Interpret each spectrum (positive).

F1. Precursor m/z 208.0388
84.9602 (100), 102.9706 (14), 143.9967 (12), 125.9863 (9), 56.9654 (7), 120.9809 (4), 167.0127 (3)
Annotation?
Reads as inorganic or metal-containing ion. Estimated probability 0.80. Elutes at 709 s.

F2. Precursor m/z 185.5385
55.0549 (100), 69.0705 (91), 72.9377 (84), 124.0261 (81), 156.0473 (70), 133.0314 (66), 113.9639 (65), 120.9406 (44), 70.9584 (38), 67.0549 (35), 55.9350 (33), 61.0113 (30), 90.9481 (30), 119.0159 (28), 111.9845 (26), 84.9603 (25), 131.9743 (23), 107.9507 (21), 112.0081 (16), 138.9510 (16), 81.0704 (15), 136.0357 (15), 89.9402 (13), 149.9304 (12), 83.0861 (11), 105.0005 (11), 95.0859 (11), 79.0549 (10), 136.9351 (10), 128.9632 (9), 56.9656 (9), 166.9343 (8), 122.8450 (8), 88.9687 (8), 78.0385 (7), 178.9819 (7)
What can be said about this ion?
Formula: undetermined. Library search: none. Elutes at 708 s.

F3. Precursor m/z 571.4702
55.0549 (100, C4H7+), 79.0548 (92, C6H7+), 67.0548 (85, C5H7+), 69.0705 (82, C5H9+), 93.0703 (72, C7H9+), 81.0704 (68, C6H9+), 83.0860 (68, C6H11+), 91.0546 (57, C7H7+), 97.1016 (43, C7H13+), 95.0860 (42, C7H11+), 121.1013 (33, C9H13+), 107.0857 (30, C8H11+), 105.0701 (29, C8H9+), 95.0495 (26, C6H7O+), 57.0705 (23, C4H9+), 109.1014 (20, C8H13+), 135.1169 (19, C10H15+), 119.0857 (18, C9H11+), 71.0861 (16, C5H11+), 131.0855 (13, C10H11+), 111.1171 (13, C8H15+), 133.1012 (10, C10H13+), 145.1009 (10, C11H13+), 571.4731 (10, precursor), 149.1324 (9, C11H17+), 53.0393 (9, C4H5+), 147.1169 (8, C11H15+), 65.0392 (8, C5H5+), 117.0700 (8, C9H9+), 77.0391 (7, C6H5+), 159.1169 (6, C12H15+), 85.1017 (6, C6H13+), 161.1322 (5, C12H17+), 105.0450 (5), 261.2208 (5), 97.0651 (4)
What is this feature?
Best ion formula, uncertain: C37H63O4+. Estimated probability 0.73. Elutes at 712 s.

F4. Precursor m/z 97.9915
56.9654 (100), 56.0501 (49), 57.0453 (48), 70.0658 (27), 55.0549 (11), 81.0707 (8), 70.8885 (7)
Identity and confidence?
Formula: undetermined. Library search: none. Elutes at 706 s.

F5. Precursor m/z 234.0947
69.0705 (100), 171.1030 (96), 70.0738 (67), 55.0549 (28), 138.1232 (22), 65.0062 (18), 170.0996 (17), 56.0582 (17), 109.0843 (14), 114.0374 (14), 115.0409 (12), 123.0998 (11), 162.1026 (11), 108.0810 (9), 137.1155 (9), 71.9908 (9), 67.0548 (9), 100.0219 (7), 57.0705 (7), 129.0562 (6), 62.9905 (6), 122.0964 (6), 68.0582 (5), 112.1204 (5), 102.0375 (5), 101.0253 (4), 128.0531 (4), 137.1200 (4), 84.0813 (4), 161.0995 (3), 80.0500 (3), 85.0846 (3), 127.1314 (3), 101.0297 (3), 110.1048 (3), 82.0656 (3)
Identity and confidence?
Small ions: 162.1026 C9H12N3+, 122.0964 C8H12N+, 108.0810 C7H10N+, 69.0705 C5H9+, 67.0548 C5H7+, 57.0705 C4H9+, 55.0549 C4H7+. Formula: undetermined. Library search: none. Elutes at 710 s.

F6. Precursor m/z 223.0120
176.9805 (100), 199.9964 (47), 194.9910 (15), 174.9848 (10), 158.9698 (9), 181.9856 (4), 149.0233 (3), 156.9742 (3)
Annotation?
Reads as metal adduct ion. Estimated probability 0.66. Elutes at 710 s.

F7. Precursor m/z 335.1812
60.0450 (100), 67.0548 (38, C5H7+), 81.0704 (32, C6H9+), 95.0860 (27, C7H11+), 93.0703 (24, C7H9+), 79.0547 (21, C6H7+), 69.0341 (17, C4H5O+), 69.0705 (14, C5H9+), 91.0547 (14, C7H7+), 81.0340 (14, C5H5O+), 57.0341 (12, C3H5O+), 127.0390 (12, C6H7O3+), 55.0549 (10, C4H7+), 102.0916 (10), 85.0288 (9, C4H5O2+), 97.0287 (9, C5H5O2+), 105.0703 (9, C8H9+), 109.0286 (9, C6H5O2+), 107.0857 (8, C8H11+), 53.0392 (8, C4H5+), 119.0854 (7, C9H11+), 121.1015 (7, C9H13+), 131.0856 (6, C10H11+), 135.1169 (6, C10H15+), 222.0357 (5), 95.0495 (5, C6H7O+), 166.0050 (5), 301.8627 (5), 84.9601 (5), 129.0182 (5, C5H5O4+), 109.1014 (5, C8H13+), 133.1013 (5, C10H13+), 264.0342 (5), 260.8608 (5), 138.9514 (5), 100.0000 (4)
What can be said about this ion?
Best ion formula, uncertain: C17H28NaO5+. The call may need more than this one scan. Estimated probability 0.66. Elutes at 710 s.
Chance of each structure for C17H28O5 [M+Na]+: Arteether, CCOC1OC2OC3(C)CCC4C(C)CCC(C1C)C24OO3: 6% | C=CCC1(C)C2OC(C)(C)OC2OC1(C)C1COC(C)(C)O1: 4% | not listed: 90%

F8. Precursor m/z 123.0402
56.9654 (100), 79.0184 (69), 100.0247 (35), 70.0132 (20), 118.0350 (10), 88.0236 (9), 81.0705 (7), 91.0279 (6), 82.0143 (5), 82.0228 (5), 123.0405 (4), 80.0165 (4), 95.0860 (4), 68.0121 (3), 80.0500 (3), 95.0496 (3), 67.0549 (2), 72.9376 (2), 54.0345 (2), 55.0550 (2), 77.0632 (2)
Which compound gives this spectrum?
Formula: undetermined. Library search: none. Elutes at 706 s.

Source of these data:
Organism: Arabidopsis thaliana
Acquired on: Q Exactive
Setting: far-red enriched light
Method: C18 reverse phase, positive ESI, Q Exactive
Genotype: sulfotransferase 2a mutant
Treatment: wounding
Material: leaves
Time: 6 h after wounding
Extract: methanol-water (1:1)
Study: Athaliana WT mutant 0-6h positive mode
